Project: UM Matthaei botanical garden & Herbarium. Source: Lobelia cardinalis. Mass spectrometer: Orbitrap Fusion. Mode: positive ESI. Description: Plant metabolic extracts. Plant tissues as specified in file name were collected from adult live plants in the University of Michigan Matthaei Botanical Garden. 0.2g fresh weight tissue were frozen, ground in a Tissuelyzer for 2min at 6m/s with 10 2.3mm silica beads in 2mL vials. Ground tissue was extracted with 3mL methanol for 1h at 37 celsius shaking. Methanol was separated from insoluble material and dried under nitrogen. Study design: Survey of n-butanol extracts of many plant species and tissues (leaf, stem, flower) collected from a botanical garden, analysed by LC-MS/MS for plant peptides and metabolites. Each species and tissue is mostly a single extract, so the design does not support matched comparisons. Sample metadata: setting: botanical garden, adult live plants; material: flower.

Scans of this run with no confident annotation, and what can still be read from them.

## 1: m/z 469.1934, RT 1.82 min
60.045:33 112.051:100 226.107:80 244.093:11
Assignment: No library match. Formula candidates: C20H29N4O9+, score 0.10. Fragments with one fitting formula: 60.045 C2H6NO+.

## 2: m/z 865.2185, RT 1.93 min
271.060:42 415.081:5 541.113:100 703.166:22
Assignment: [M+H]+ of C42H40O20; a weak lead is O=C1CC(c2ccc(O)c(-c3c(OC4OC(CO)C(O)C(O)C4O)cc(O)c4c(=O)cc(-c5ccc(O)cc5)oc34)c2)Oc2cc(OC3OC(CO)C(O)C(O)C3O)cc(O)c21 or something close to it. Class: Flavonoids. (p = 0.52).
Peak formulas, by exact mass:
- m/z 271.060 C15H11O5+
- m/z 415.081 C24H15O7+
- m/z 541.113 C30H21O10+
- m/z 703.166 C36H31O15+

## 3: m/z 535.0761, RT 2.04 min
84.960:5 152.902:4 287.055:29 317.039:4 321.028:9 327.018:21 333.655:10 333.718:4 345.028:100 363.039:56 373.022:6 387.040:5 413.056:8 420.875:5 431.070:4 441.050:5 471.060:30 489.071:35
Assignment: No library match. Formula: undetermined. Neutral losses: CH2O2 to 489.071, CH2O2 + H2O to 471.060.

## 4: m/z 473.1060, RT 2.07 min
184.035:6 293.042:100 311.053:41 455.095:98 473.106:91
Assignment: C21H22NaO11+; most likely C21H22O11 as [M+Na]+. No structure assigned. (p = 0.81).
Peak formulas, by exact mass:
- m/z 293.042 C15H10NaO5+
- m/z 311.053 C15H12NaO6+
- m/z 455.095 C21H20NaO10+
- m/z 473.106 C21H22NaO11+ precursor

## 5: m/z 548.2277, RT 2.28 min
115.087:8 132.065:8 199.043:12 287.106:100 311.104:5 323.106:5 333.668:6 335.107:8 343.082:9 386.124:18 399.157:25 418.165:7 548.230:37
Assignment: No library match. Formula candidates: C23H38N3O10S+, score 0.11. Fragments with one fitting formula: 132.065 C5H10NO3+, 115.087 C5H11N2O+.

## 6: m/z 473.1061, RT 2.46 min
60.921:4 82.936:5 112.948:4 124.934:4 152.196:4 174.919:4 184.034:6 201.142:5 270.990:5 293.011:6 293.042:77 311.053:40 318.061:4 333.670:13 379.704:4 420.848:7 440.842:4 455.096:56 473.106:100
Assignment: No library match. Formula: undetermined. Neutral losses: H2O to 455.096, C6H10O5 to 311.053, C6H12O6 to 293.042.

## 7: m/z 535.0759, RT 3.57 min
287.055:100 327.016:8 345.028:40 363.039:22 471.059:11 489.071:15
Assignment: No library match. Formula candidates: C20H23O15S+, score 0.14. Neutral losses: CH2O2 to 489.071, CH2O2 + H2O to 471.059.

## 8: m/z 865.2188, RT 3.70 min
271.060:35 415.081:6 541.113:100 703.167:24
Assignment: [M+H]+ of C42H40O20; a weak lead is O=C1CC(c2ccc(O)c(-c3c(OC4OC(CO)C(O)C(O)C4O)cc(O)c4c(=O)cc(-c5ccc(O)cc5)oc34)c2)Oc2cc(OC3OC(CO)C(O)C(O)C3O)cc(O)c21 or something close to it. Class: Flavonoids. (p = 0.52).
Peak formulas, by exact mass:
- m/z 271.060 C15H11O5+
- m/z 415.081 C24H15O7+
- m/z 541.113 C30H21O10+
- m/z 703.167 C36H31O15+

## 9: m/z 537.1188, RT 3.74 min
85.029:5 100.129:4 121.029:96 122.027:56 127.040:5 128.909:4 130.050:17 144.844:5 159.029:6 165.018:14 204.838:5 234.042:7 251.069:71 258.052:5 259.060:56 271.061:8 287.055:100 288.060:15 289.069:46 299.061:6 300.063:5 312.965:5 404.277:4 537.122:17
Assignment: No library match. Formula: undetermined. Fragments with one fitting formula: 130.050 C5H8NO3+, 85.029 C4H5O2+.

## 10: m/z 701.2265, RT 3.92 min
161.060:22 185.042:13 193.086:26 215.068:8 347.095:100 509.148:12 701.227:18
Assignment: C29H42NaO18+; most likely C29H42O18 as [M+Na]+. No structure assigned. Class: Organooxygen compounds. (p = 0.99).
Peak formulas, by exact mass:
- m/z 161.060 C10H9O2+
- m/z 185.042 C6H10NaO5+
- m/z 193.086 C11H13O3+
- m/z 215.068 C11H12NaO3+
- m/z 347.095 C12H20NaO10+
- m/z 701.227 C29H42NaO18+ precursor
Candidates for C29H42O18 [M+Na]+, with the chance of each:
- Tangshenoside I, COc1cc(C=CCOC(=O)CC(C)(CC(=O)O)OC2OC(CO)C(O)C(O)C2O)cc(OC)c1OC1OC(CO)C(O)C(O)C1O, p=21%
- not listed, p=79%

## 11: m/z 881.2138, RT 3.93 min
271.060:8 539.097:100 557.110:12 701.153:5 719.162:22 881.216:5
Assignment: Tentative composition C42H41O21+. Class: Flavonoids. (p = 0.85).
Peak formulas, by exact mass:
- m/z 271.060 C15H11O5+
- m/z 539.097 C30H19O10+
- m/z 557.110 C30H21O11+
- m/z 701.153 C36H29O15+
- m/z 719.162 C36H31O16+
- m/z 881.216 C42H41O21+ precursor

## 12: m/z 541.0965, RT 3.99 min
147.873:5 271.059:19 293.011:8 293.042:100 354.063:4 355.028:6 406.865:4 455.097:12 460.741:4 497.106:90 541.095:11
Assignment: Likely Malonylgenistin, O=C(O)CC(=O)OCC1OC(Oc2cc(O)c3c(=O)c(-c4ccc(O)cc4)coc3c2)C(O)C(O)C1O or a close isomer (C24H22O13, [M+Na]+). (p = 0.84).
Peak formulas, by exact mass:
- m/z 293.011 C7H10NaO11+
- m/z 293.042 C15H10NaO5+
- m/z 355.028 C12H12NaO11+
- m/z 497.106 C23H22NaO11+
- m/z 541.095 C24H22NaO13+ precursor
Candidates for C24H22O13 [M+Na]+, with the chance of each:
- O=C(O)CC(=O)OCC1OC(Oc2cc(O)c3c(=O)cc(-c4ccc(O)cc4)oc3c2)C(O)C(O)C1O, p=13%
- Malonylgenistin, O=C(O)CC(=O)OCC1OC(Oc2cc(O)c3c(=O)c(-c4ccc(O)cc4)coc3c2)C(O)C(O)C1O, p=12%
- not listed, p=75%

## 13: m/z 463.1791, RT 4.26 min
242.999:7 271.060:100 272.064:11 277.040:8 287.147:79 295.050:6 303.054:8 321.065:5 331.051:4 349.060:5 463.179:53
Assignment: The ion is C18H32NaO12+. Another ion of the same compound would help confirm this.

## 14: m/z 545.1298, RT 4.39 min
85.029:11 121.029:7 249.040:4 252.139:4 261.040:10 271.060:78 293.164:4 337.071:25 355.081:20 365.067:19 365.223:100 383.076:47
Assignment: Tentative composition C26H25O13+. (p = 0.60).
Peak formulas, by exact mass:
- m/z 85.029 C4H5O2+
- m/z 121.029 C7H5O2+
- m/z 249.040 C12H9O6+
- m/z 261.040 C13H9O6+
- m/z 271.060 C15H11O5+
- m/z 337.071 C19H13O6+
- m/z 355.081 C19H15O7+
- m/z 365.067 C20H13O7+
- m/z 383.076 C20H15O8+

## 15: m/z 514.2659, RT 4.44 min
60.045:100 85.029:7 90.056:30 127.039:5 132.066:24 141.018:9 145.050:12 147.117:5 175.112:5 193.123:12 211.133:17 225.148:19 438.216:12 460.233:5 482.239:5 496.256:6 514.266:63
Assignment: Tentative composition C25H40NO10+. (p = 0.53).
Peak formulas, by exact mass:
- m/z 60.045 C2H6NO+
- m/z 85.029 C4H5O2+
- m/z 90.056 C3H8NO2+
- m/z 127.039 C6H7O3+
- m/z 132.066 C5H10NO3+
- m/z 141.018 C6H5O4+
- m/z 145.050 C6H9O4+
- m/z 147.117 C11H15+
- m/z 175.112 C12H15O+
- m/z 193.123 C12H17O2+
- m/z 211.133 C12H19O3+
- m/z 225.148 C13H21O3+
- m/z 460.233 C25H34NO7+
- m/z 482.239 C24H36NO9+
- m/z 496.256 C25H38NO9+
- m/z 514.266 C25H40NO10+ precursor
